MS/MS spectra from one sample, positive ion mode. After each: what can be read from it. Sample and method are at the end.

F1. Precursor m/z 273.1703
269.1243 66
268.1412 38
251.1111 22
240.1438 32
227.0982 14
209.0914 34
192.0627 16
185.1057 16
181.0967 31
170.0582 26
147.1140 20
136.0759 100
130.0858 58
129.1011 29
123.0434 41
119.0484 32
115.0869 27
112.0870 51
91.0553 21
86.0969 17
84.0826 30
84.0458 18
Low-mass fragments fit 115.0869 C5H11N2O+, 86.0969 C5H12N+. Commonly read as 86.0969 (leucine or isoleucine immonium), though other structures fit. It comes off at 4.0 min.

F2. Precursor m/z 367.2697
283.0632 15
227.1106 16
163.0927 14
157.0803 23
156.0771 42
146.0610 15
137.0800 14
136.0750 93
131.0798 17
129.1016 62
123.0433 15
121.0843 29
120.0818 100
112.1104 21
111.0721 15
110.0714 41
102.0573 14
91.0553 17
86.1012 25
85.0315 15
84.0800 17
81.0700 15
Best ion formula, uncertain: C19H35N4O3+. This scan alone may not settle the call. It comes off at 4.1 min.
Peaks:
  156.0771 C6H10N3O2+
  146.0610 C9H8NO+
  136.0750 C8H10NO+
  123.0433 C7H7O2+
  110.0714 C5H8N3+
  91.0553 C7H7+
  84.0800 C5H10N+
  81.0700 C6H9+
Candidates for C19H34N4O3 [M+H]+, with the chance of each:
  NCCCNCCCCNCCCNC(=O)CCc1ccc(O)c(O)c1: 0.25
  other: 0.75

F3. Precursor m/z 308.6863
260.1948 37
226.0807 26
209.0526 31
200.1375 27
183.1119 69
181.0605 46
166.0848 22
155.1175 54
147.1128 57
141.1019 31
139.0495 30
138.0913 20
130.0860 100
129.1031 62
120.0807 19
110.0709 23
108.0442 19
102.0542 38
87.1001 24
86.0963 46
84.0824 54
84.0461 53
Low-mass fragments fit 102.0542 C4H8NO2+, 86.0963 C5H12N+. Commonly read as 86.0963 (leucine or isoleucine immonium), though other structures fit. It comes off at 4.1 min.

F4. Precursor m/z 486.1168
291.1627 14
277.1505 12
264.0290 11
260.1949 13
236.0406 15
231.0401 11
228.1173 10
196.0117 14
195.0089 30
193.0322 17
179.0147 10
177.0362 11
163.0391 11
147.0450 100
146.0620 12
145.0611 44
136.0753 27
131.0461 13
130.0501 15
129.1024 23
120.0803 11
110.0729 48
C19H24N3O10S+; most likely C19H23N3O10S as [M+H]+. No structure assigned. This scan alone may not settle the call. It comes off at 4.1 min.
Peaks:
  277.1505 C16H23NOS+•
  236.0406 C7H10NO8+
  231.0401 C11H7N2O4+
  228.1173 C10H18N3OS+
  193.0322 C10H9O2S+
  179.0147 C7H5N3OS+•
  177.0362 C10H9OS+
  163.0391 C9H7O3+
  147.0450 C9H7O2+
  145.0611 C5H9N2O3+
  136.0753 C8H10NO+
  131.0461 C4H7N2O3+
  130.0501 C5H8NO3+
Candidates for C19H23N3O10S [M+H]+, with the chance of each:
  NC(CCC(=O)NC(CSC(=Cc1ccc(O)c(O)c1)C(=O)O)C(=O)NCC(=O)O)C(=O)O: 0.30
  NC(CCC(=O)NC(CSc1c(C=CC(=O)O)ccc(O)c1O)C(=O)NCC(=O)O)C(=O)O: 0.13
  other: 0.57

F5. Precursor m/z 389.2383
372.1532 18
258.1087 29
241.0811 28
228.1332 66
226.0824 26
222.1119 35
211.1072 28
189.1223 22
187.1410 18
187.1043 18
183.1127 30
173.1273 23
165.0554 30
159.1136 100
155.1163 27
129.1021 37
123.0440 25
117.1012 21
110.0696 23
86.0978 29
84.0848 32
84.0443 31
C17H33N4O6+; most likely C17H32N4O6 as [M+H]+. No structure assigned. This scan alone may not settle the call. It comes off at 4.1 min.
Peaks:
  258.1087 C10H16N3O5+
  228.1332 C10H18N3O3+
  226.0824 C11H14O5+•
  211.1072 C10H15N2O3+
  189.1223 C8H17N2O3+
  183.1127 C9H15N2O2+
  173.1273 C8H17N2O2+
  165.0554 C9H9O3+
  159.1136 C7H15N2O2+
  123.0440 C7H7O2+
  117.1012 C5H13N2O+
  84.0443 C4H6NO+
Candidates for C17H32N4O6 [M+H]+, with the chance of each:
  CCC(C)C(NC(=O)C(N)CO)C(=O)NC(C(=O)NC(C)C(=O)O)C(C)C: 0.08
  CC(C)CC(N)C(=O)NC(CO)C(=O)NC(C(=O)NC(C)C(=O)O)C(C)C (in silico): 0.04
  other: 0.88

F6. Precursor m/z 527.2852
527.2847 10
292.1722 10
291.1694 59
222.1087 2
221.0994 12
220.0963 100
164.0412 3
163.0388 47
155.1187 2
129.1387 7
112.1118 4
Tentatively O=C(C=Cc1ccc(O)c(O)c1)NCCCNCCCCNCCCNC(=O)C=Cc1ccc(O)c(O)c1 (C28H38N4O6, [M+H]+). It comes off at 4.1 min.
Peaks:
  527.2847 precursor
  291.1694 C16H23N2O3+
  220.0963 C12H14NO3+
  163.0388 C9H7O3+
  129.1387 C7H17N2+
Candidates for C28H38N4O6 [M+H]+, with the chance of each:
  O=C(C=Cc1ccc(O)c(O)c1)NCCCNCCCCNCCCNC(=O)C=Cc1ccc(O)c(O)c1: 0.64
  NCCCNCCCCN(CCCNC(=O)C=Cc1ccc(O)c(O)c1)C(=O)C=Cc1ccc(O)c(O)c1: 0.04
  NCCCN(CCCCN(CCCN)C(=O)C=Cc1ccc(O)c(O)c1)C(=O)C=Cc1ccc(O)c(O)c1: 0.04
  other: 0.28

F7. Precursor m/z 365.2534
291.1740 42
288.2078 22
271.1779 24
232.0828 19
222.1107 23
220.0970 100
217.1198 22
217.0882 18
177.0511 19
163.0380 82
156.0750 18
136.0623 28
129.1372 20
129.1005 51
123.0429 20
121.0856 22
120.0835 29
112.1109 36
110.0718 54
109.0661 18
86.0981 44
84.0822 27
C19H33N4O3+; most likely C19H32N4O3 as [M+H]+. No structure assigned. It comes off at 4.1 min.

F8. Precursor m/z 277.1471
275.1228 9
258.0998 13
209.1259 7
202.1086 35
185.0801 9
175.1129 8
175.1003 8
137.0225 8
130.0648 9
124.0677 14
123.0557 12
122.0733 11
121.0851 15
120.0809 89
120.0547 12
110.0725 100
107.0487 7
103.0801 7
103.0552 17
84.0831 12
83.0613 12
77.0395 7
Low-mass fragments fit 130.0648 C9H8N+, 103.0552 C8H7+, 83.0613 C4H7N2+, 77.0395 C6H5+. It comes off at 4.1 min.

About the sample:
Organism or sample type: Solanum tuberosum
Mass spectrometer: maXis Impact
Material: potato tuber
Strain: All Red
Method: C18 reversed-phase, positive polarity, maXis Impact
Treatment: Microwaved
Flesh color: Red
Project: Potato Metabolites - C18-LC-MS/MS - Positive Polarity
